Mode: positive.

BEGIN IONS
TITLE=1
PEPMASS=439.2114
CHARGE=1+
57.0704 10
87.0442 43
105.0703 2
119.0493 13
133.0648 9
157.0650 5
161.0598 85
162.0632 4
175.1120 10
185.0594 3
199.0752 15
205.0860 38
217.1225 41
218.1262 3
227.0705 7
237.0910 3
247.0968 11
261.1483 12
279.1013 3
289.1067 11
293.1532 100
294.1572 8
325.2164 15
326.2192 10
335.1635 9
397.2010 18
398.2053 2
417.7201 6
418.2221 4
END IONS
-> Mass differences fit C2H2O to 397.2010, C6H10O4 to 293.1532. Formula candidates: C26H31O6+ 0.89. If C26H31O6+: fragment formulas: 397.2010 C24H29O5+, 335.1635 C22H23O3+, 325.2164 C22H29O2+, 293.1532 C20H21O2+, 289.1067 C16H17O5+, 261.1483 C16H21O3+, 247.0968 C14H15O4+, 227.0705 C14H11O3+, 217.1225 C14H17O2+, 205.0860 C12H13O3+, 199.0752 C13H11O2+, 175.1120 C12H15O+, 161.0598 C10H9O2+, 157.0650 C11H9O+, 133.0648 C9H9O+, 119.0493 C8H7O+, 87.0442 C4H7O2+, 57.0704 C4H9+. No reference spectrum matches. Elutes at 482 s.

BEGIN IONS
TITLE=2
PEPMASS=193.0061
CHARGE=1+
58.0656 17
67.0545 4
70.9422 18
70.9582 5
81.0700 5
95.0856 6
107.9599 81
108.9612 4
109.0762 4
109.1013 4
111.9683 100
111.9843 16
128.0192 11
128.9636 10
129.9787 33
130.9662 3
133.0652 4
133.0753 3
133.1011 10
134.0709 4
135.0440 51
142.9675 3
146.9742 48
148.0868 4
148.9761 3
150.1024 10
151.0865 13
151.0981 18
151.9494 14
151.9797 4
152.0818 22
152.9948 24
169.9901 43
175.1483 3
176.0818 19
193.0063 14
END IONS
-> Formula: undetermined. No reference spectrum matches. Elutes at 491 s.

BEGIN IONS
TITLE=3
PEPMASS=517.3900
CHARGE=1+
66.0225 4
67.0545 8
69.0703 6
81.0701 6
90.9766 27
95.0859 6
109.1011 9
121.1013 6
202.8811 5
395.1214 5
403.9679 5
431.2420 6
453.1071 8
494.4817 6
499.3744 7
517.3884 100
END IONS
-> Tentative composition C32H53O5+. This scan alone may not settle the call. Elutes at 494 s.

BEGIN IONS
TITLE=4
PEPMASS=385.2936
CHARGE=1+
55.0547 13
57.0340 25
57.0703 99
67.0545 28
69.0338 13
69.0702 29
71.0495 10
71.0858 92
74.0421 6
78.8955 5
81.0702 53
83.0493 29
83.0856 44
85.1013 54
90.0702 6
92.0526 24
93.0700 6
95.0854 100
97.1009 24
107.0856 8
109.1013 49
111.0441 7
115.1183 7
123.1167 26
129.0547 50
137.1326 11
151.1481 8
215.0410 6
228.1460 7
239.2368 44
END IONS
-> Composition C22H41O5+; not identified further. Elutes at 495 s.
Chance of each structure for C22H42O6 [M+H-H2O]+: Span 40, CCCCCCCCCCCCCCCC(=O)OCC(O)C1OCC(O)C1O 0.30; other 0.70
Peaks: 55.0547 = C4H7+; 57.0340 = C3H5O+; 57.0703 = C4H9+; 67.0545 = C5H7+; 69.0338 = C4H5O+; 69.0702 = C5H9+; 71.0495 = C4H7O+; 71.0858 = C5H11+; 81.0702 = C6H9+; 83.0493 = C5H7O+; 83.0856 = C6H11+; 85.1013 = C6H13+; 93.0700 = C7H9+; 95.0854 = C7H11+; 97.1009 = C7H13+; 107.0856 = C8H11+; 109.1013 = C8H13+; 111.0441 = C6H7O2+; 123.1167 = C9H15+; 129.0547 = C6H9O3+; 137.1326 = C10H17+; 151.1481 = C11H19+; 239.2368 = C16H31O+

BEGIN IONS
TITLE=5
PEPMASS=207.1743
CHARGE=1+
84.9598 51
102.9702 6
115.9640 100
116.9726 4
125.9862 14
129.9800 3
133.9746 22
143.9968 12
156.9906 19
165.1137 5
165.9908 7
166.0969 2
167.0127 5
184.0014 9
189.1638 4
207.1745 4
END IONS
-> Tentative composition C14H23O+. The call may need more than this one scan. Some main peaks are unassigned, so the spectrum may be mixed. Elutes at 497 s.

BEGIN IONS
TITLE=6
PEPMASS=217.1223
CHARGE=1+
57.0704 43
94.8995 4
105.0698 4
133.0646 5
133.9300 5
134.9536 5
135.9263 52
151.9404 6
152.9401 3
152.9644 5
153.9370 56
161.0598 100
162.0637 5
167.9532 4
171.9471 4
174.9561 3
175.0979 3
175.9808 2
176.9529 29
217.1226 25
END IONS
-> Tentative composition C14H17O2+. The call may need more than this one scan. Elutes at 506 s.
Peaks: 57.0704 = C4H9+; 133.0646 = C9H9O+ loss of C5H8O; 161.0598 = C10H9O2+ loss of C4H8; 217.1226 = C14H17O2+ (precursor)

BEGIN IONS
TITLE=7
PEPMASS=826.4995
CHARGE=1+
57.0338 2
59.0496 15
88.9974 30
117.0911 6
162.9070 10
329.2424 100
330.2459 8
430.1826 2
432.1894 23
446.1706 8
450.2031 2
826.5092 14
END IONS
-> Low-mass fragments fit 117.0911 C6H13O2+, 59.0496 C3H7O+. Formula: undetermined. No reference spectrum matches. Elutes at 509 s.

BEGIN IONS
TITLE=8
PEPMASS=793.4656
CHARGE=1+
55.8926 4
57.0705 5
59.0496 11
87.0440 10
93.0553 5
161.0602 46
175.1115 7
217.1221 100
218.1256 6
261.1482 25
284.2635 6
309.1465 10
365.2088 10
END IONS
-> Tentative composition C50H65O8+. Elutes at 511 s.
Peaks: 57.0705 = C4H9+; 59.0496 = C3H7O+; 87.0440 = C4H7O2+; 93.0553 = C3H9O3+; 161.0602 = C10H9O2+; 175.1115 = C12H15O+; 217.1221 = C14H17O2+; 261.1482 = C16H21O3+

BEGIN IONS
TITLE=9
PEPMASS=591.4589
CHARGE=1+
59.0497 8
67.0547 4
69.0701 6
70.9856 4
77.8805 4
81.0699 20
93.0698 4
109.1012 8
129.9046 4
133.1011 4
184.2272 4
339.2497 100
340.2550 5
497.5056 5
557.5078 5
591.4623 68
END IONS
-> Low-mass fragments fit 109.1012 C8H13+, 81.0699 C6H9+, 69.0701 C5H9+, 59.0497 C3H7O+. Formula candidates: C34H64NaO6+ 0.19. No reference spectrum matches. Elutes at 527 s.

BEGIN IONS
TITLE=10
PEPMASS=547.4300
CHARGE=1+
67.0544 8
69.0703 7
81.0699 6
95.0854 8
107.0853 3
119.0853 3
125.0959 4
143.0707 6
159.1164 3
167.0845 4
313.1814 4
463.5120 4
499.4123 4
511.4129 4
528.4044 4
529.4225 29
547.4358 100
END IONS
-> Formula candidates: C29H59N2O7+ 0.59. The first would be C29H58N2O7 as [M+H]+. If C29H59N2O7+: assigned ions: 529.4225 C29H57N2O6+, 499.4123 C28H55N2O5+, 167.0845 C13H11+, 159.1164 C12H15+, 143.0707 C7H11O3+, 125.0959 C8H13O+, 119.0853 C9H11+, 107.0853 C8H11+, 95.0854 C7H11+, 81.0699 C6H9+, 69.0703 C5H9+, 67.0544 C5H7+. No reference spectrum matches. Elutes at 533 s.

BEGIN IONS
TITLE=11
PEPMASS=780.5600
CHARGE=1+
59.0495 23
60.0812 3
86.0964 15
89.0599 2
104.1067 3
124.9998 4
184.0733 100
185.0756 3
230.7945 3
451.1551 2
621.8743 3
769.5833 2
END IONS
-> Low-mass fragments fit 86.0964 C5H12N+, 59.0495 C3H7O+. Formula: undetermined. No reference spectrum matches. Elutes at 536 s.

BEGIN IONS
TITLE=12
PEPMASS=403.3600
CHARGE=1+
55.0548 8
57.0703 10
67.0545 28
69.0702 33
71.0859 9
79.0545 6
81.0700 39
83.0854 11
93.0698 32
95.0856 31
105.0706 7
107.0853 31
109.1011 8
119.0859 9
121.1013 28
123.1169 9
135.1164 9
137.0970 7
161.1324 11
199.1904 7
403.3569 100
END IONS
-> Low-mass fragments fit 161.1324 C12H17+, 135.1164 C10H15+, 123.1169 C9H15+, 121.1013 C9H13+, 119.0859 C9H11+, 109.1011 C8H13+, 107.0853 C8H11+, 95.0856 C7H11+, 93.0698 C7H9+, 83.0854 C6H11+, 81.0700 C6H9+, 79.0545 C6H7+, 71.0859 C5H11+, 69.0702 C5H9+, 67.0545 C5H7+, 57.0703 C4H9+, 55.0548 C4H7+. Formula: undetermined. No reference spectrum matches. Elutes at 539 s.

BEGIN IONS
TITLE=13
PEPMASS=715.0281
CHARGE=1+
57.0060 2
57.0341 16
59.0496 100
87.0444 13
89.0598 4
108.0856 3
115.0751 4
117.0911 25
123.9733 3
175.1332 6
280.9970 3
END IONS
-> Low-mass fragments fit 117.0911 C6H13O2+, 87.0444 C4H7O2+, 59.0496 C3H7O+, 57.0341 C3H5O+. Formula: undetermined. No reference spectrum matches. Elutes at 541 s.

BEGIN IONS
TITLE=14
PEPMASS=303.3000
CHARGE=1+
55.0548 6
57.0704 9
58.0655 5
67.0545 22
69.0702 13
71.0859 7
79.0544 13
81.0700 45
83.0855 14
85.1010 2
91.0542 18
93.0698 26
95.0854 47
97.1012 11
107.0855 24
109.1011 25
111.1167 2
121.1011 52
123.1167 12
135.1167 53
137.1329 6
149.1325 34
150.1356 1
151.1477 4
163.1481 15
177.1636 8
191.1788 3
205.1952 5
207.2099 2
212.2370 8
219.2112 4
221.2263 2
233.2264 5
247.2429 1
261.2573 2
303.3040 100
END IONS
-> Mass differences fit C3H9NO2 to 212.2370. Low-mass fragments fit 97.1012 C7H13+, 95.0854 C7H11+, 93.0698 C7H9+, 91.0542 C7H7+, 83.0855 C6H11+, 81.0700 C6H9+, 79.0544 C6H7+, 71.0859 C5H11+, 69.0702 C5H9+, 67.0545 C5H7+, 58.0655 C3H8N+, 57.0704 C4H9+, 55.0548 C4H7+. Commonly read as 91.0542 (benzyl or tropylium), though other structures fit. Formula candidates: C17H39N2O2+ 0.39. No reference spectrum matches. Elutes at 542 s.

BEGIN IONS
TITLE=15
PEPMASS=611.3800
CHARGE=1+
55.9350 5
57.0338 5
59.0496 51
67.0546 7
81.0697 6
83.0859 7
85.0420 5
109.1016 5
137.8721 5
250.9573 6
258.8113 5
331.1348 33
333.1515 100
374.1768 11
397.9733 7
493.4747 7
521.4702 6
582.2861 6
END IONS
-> Low-mass fragments fit 109.1016 C8H13+, 83.0859 C6H11+, 81.0697 C6H9+, 67.0546 C5H7+, 59.0496 C3H7O+. Formula: undetermined. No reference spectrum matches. Elutes at 553 s.

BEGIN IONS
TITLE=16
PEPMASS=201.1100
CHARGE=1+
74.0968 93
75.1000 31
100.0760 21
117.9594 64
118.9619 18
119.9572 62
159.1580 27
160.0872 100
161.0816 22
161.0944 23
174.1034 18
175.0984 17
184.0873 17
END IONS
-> Formula: undetermined. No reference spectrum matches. Elutes at 557 s.

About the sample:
Organism or sample type: Mus musculus
MS platform: Q Exactive
Study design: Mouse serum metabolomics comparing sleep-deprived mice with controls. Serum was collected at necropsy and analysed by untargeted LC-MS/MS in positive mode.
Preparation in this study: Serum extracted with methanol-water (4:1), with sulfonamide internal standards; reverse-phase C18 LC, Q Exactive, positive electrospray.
Treatment: control (no sleep deprivation)
Method: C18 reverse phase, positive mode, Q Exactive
Extract: methanol-water (4:1)
Material: serum
Strain: C57BL/6N
Health: healthy
Project: ONR Primary - plasma
